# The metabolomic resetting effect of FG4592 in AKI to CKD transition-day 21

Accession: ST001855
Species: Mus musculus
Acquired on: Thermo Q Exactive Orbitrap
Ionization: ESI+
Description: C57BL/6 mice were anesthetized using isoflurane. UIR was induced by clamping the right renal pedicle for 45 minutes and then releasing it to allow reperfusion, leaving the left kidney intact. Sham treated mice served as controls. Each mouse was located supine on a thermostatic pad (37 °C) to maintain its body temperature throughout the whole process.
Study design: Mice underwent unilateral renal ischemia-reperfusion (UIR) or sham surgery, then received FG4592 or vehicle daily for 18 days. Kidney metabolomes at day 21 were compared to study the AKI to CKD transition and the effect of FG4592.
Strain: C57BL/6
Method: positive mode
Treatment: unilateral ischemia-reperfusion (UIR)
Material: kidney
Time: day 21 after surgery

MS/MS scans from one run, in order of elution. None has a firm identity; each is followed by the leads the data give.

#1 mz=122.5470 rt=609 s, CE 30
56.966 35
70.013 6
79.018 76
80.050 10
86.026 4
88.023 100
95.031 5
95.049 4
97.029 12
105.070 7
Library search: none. No formula scored well. The spectrum may be mixed.

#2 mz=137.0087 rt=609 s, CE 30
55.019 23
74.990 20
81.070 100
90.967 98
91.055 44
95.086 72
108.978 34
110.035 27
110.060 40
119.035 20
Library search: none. No formula scored well. Precursor loses C2H4 to 108.978, C2H6O to 90.967. The spectrum may be mixed.

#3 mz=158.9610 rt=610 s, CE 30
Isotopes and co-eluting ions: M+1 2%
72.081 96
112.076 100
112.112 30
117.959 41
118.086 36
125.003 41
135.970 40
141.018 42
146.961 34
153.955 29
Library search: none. No formula scored well.
